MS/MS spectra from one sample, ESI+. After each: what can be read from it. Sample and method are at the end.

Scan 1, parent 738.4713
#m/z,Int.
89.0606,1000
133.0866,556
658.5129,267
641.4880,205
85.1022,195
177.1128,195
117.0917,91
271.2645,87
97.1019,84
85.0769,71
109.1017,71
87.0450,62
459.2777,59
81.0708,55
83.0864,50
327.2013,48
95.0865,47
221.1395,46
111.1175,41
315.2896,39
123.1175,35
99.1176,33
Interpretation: Tentatively CCCCCCCCCCCCCOCCOCCOCCOCCOCCOCCOCCOCCOCCOCCOS(=O)(=O)O or a related isomer (C33H68O14S, [M+NH4]+). Confidence 0.50. RT = 9.5 min.
Possible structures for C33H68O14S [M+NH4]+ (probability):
  CCCCCCCCCCCCCOCCOCCOCCOCCOCCOCCOCCOCCOCCOCCOS(=O)(=O)O (0.34)
  none of these (0.66)

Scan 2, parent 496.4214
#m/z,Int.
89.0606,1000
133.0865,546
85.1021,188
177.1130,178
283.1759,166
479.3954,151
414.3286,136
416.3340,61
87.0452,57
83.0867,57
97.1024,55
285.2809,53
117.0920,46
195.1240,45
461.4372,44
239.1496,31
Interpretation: Neutral losses: NH3 to 479.3954. Tentatively 3,6,9,12,15,18-Hexaoxadotriacontan-1-ol, CCCCCCCCCCCCCCOCCOCCOCCOCCOCCOCCO or a related isomer (C26H54O7, [M+NH4]+). Class: Organooxygen compounds. Confidence 0.52. RT = 9.5 min.
Possible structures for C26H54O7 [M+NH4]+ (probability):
  3,6,9,12,15,18-Hexaoxadotriacontan-1-ol, CCCCCCCCCCCCCCOCCOCCOCCOCCOCCOCCO (0.40)
  none of these (0.60)

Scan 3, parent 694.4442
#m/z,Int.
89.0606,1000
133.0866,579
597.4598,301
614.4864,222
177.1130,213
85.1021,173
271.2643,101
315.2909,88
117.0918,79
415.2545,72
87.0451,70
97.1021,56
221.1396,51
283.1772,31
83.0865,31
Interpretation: Neutral losses: SO3 to 614.4864. Tentatively CCCCCCCCCCCCCOCCOCCOCCOCCOCCOCCOCCOCCOCCOS(=O)(=O)O or a related isomer (C31H64O13S, [M+NH4]+). Confidence 0.51. RT = 9.3 min.
Possible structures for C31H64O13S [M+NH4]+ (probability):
  CCCCCCCCCCCCCOCCOCCOCCOCCOCCOCCOCCOCCOCCOS(=O)(=O)O (0.35)
  none of these (0.65)

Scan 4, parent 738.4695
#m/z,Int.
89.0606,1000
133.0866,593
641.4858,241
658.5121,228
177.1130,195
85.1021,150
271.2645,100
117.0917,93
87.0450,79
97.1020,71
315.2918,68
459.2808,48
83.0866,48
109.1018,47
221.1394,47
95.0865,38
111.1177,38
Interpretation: Neutral losses: SO3 to 658.5121. Tentatively CCCCCCCCCCCCCOCCOCCOCCOCCOCCOCCOCCOCCOCCOCCOS(=O)(=O)O or a related isomer (C33H68O14S, [M+NH4]+). Confidence 0.51. RT = 9.4 min.
Possible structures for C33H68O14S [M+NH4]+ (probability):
  CCCCCCCCCCCCCOCCOCCOCCOCCOCCOCCOCCOCCOCCOCCOS(=O)(=O)O (0.34)
  none of these (0.66)

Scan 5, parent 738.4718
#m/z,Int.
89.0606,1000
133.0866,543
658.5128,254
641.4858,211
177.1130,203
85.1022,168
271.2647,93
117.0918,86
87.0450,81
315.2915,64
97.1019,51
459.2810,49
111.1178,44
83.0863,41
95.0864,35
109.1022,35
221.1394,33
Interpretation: Tentatively CCCCCCCCCCCCCOCCOCCOCCOCCOCCOCCOCCOCCOCCOCCOS(=O)(=O)O or a related isomer (C33H68O14S, [M+NH4]+). Confidence 0.51. RT = 9.3 min.
Possible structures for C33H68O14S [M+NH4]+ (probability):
  CCCCCCCCCCCCCOCCOCCOCCOCCOCCOCCOCCOCCOCCOCCOS(=O)(=O)O (0.34)
  none of these (0.66)

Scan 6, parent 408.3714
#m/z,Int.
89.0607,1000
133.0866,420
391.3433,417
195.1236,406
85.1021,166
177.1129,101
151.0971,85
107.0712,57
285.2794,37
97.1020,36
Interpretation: Tentatively 2-[2-[2-(2-tetradecoxyethoxy)ethoxy]ethoxy]ethanol, CCCCCCCCCCCCCCOCCOCCOCCOCCO or a related isomer (C22H46O5, [M+NH4]+). Class: Organooxygen compounds. Confidence 0.51. RT = 9.5 min.
Possible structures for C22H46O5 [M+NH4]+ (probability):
  2-[2-[2-(2-tetradecoxyethoxy)ethoxy]ethoxy]ethanol, CCCCCCCCCCCCCCOCCOCCOCCOCCO (0.48)
  none of these (0.52)

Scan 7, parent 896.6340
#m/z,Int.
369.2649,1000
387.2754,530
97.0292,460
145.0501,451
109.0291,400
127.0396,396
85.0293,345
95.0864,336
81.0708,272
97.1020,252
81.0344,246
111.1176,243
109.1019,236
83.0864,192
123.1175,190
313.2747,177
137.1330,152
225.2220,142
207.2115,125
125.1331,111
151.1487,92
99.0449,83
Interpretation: Likely formula C46H86O15 ([M+NH4]+, ion C46H90NO15+). Confidence 0.87. RT = 9.5 min

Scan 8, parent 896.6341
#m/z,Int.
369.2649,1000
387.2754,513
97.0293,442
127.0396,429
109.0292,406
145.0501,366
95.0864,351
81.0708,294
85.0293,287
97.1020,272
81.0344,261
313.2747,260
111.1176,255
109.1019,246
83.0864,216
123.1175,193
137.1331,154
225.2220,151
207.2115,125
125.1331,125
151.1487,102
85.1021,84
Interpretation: Likely formula C46H86O15 ([M+NH4]+, ion C46H90NO15+). Confidence 0.87. RT = 9.4 min

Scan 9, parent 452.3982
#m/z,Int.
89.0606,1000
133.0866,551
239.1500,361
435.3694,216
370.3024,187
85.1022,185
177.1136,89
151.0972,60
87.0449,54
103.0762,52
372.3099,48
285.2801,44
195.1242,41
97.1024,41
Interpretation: Tentatively CCCCCCCCCCCCCCOCCOCCOCCOCCOCCO or a related isomer (C24H50O6, [M+NH4]+). Class: Organooxygen compounds. Confidence 0.52. RT = 9.4 min.
Possible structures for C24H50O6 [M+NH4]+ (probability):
  CCCCCCCCCCCCCCOCCOCCOCCOCCOCCO (0.33)
  none of these (0.67)

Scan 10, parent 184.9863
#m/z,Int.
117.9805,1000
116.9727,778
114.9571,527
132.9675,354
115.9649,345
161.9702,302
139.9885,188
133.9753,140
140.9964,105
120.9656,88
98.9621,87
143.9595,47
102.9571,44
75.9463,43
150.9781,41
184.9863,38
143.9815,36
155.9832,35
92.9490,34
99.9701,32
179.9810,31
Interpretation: Reads as inorganic or metal-containing ion. Confidence 0.80. RT = 9.4 min

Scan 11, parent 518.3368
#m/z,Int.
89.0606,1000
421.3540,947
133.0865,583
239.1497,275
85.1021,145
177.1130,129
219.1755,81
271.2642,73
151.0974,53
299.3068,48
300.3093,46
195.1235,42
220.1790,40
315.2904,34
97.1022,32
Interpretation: Likely CCCCCCCCCCCCCOCCOCCOCCOCCOCCOS(=O)(=O)O or a close isomer (C23H48O9S, [M+NH4]+). Class: Organic sulfuric acids and derivatives. Confidence 0.70. RT = 9.5 min.
Possible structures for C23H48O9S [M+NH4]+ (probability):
  CCCCCCCCCCCCCOCCOCCOCCOCCOCCOS(=O)(=O)O (0.70)
  none of these (0.30)

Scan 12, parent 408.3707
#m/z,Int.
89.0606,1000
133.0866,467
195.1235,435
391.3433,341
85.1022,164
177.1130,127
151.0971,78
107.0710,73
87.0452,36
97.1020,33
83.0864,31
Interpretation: Tentatively 2-[2-[2-(2-tetradecoxyethoxy)ethoxy]ethoxy]ethanol, CCCCCCCCCCCCCCOCCOCCOCCOCCO or a related isomer (C22H46O5, [M+NH4]+). Class: Organooxygen compounds. Confidence 0.51. RT = 9.4 min.
Possible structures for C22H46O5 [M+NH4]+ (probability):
  2-[2-[2-(2-tetradecoxyethoxy)ethoxy]ethoxy]ethanol, CCCCCCCCCCCCCCOCCOCCOCCOCCO (0.48)
  none of these (0.52)

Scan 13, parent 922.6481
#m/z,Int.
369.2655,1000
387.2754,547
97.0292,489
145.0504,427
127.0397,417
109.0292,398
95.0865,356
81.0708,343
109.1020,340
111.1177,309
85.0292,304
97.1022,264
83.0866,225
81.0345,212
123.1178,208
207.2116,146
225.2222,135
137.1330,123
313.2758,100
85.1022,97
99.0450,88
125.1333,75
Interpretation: Fragments with one fitting formula: 145.0504 C6H9O4+, 127.0397 C6H7O3+, 111.1177 C8H15+, 109.1020 C8H13+, 109.0292 C6H5O2+, 97.0292 C5H5O2+, 95.0865 C7H11+, 81.0708 C6H9+. RT = 9.5 min

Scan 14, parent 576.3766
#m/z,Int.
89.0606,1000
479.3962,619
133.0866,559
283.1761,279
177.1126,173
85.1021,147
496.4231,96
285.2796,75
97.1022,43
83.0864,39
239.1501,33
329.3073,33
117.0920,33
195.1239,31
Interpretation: Tentatively CCCCCCCCCCCCCCOCCOCCOCCOCCOCCOCCOS(=O)(=O)O or a related isomer (C26H54O10S, [M+NH4]+). Class: Organic sulfuric acids and derivatives. Confidence 0.53. RT = 9.5 min.
Possible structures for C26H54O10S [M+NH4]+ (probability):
  CCCCCCCCCCCCCCOCCOCCOCCOCCOCCOCCOS(=O)(=O)O (0.53)
  none of these (0.47)

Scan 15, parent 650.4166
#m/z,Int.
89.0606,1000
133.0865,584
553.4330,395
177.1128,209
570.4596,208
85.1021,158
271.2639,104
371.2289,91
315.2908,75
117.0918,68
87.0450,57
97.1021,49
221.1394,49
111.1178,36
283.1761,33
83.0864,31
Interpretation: Neutral losses: SO3 to 570.4596. Tentatively CCCCCCCCCCCCCOCCOCCOCCOCCOCCOCCOCCOCCOS(=O)(=O)O or a related isomer (C29H60O12S, [M+NH4]+). Confidence 0.51. RT = 9.4 min.
Possible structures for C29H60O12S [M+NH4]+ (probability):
  CCCCCCCCCCCCCOCCOCCOCCOCCOCCOCCOCCOCCOS(=O)(=O)O (0.40)
  none of these (0.60)

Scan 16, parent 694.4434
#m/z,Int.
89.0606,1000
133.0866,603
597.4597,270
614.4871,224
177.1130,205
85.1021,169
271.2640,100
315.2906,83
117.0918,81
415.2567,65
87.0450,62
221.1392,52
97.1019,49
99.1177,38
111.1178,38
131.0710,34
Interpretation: Neutral losses: SO3 to 614.4871. Tentatively CCCCCCCCCCCCCOCCOCCOCCOCCOCCOCCOCCOCCOCCOS(=O)(=O)O or a related isomer (C31H64O13S, [M+NH4]+). Confidence 0.51. RT = 9.5 min.
Possible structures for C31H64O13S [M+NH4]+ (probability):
  CCCCCCCCCCCCCOCCOCCOCCOCCOCCOCCOCCOCCOCCOS(=O)(=O)O (0.35)
  none of these (0.65)

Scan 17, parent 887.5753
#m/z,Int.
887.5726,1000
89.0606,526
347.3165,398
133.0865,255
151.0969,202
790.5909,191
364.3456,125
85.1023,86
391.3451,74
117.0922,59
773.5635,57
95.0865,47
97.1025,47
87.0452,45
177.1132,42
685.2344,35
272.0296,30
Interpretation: Fragments with one fitting formula: 133.0865 C6H13O3+, 117.0922 C6H13O2+, 95.0865 C7H11+, 89.0606 C4H9O2+. RT = 9.4 min

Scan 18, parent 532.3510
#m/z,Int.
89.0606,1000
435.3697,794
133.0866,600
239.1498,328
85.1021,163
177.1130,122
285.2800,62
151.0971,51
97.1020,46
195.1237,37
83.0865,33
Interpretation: Tentatively CCCCCCCCCCCCCCOCCOCCOCCOCCOCCOS(=O)(=O)O or a related isomer (C24H50O9S, [M+NH4]+). Class: Organic sulfuric acids and derivatives. Confidence 0.58. RT = 9.5 min.
Possible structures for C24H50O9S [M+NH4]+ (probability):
  CCCCCCCCCCCCCCOCCOCCOCCOCCOCCOS(=O)(=O)O (0.58)
  none of these (0.42)

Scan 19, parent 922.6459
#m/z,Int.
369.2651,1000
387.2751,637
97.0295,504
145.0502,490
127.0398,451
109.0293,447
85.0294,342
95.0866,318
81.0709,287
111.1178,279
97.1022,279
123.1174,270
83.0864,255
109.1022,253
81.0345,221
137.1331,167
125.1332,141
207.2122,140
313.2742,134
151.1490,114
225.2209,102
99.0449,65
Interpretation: Fragments with one fitting formula: 127.0398 C6H7O3+, 111.1178 C8H15+, 109.0293 C6H5O2+, 97.1022 C7H13+, 97.0295 C5H5O2+, 95.0866 C7H11+, 85.0294 C4H5O2+, 81.0709 C6H9+. RT = 9.5 min

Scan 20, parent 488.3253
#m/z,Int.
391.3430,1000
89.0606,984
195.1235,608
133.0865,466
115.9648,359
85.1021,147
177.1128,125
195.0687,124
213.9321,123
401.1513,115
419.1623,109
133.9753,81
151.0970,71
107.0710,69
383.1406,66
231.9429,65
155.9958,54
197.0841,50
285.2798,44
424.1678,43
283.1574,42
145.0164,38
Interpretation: Fragments with one fitting formula: 133.0865 C6H13O3+, 107.0710 C4H11O3+, 89.0606 C4H9O2+, 85.1021 C6H13+. RT = 9.4 min

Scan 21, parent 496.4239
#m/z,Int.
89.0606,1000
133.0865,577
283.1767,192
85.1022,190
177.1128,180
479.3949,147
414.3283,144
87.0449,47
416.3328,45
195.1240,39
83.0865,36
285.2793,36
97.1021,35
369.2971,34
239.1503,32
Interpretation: Tentatively 3,6,9,12,15,18-Hexaoxadotriacontan-1-ol, CCCCCCCCCCCCCCOCCOCCOCCOCCOCCOCCO or a related isomer (C26H54O7, [M+NH4]+). Class: Organooxygen compounds. A better scan would help confirm this. Confidence 0.54. RT = 9.5 min.
Possible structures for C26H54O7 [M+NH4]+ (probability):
  3,6,9,12,15,18-Hexaoxadotriacontan-1-ol, CCCCCCCCCCCCCCOCCOCCOCCOCCOCCOCCO (0.54)
  none of these (0.46)

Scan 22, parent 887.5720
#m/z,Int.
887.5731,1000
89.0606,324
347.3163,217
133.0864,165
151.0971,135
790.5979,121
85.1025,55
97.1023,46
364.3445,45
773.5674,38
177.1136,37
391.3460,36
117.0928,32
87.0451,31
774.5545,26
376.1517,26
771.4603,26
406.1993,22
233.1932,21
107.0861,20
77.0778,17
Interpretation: Fragments with one fitting formula: 133.0864 C6H13O3+, 107.0861 C8H11+, 97.1023 C7H13+, 89.0606 C4H9O2+, 87.0451 C4H7O2+. RT = 9.4 min

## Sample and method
The study covers: Epicoccum, Bacillus
Instrument: Q Exactive
Preparation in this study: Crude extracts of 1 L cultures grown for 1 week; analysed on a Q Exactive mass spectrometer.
Study design: Crude extracts of fungal and bacterial strains isolated from citrus trees under high citrus greening (HLB) pressure were profiled by LC-MS. All strains inhibited Liberibacter crescens in vitro. The design has no replicated comparison groups.
Sample metadata: time: 1 week; material: crude extract of culture
Project: Florida Citrus Strains crude extracts - 02212020
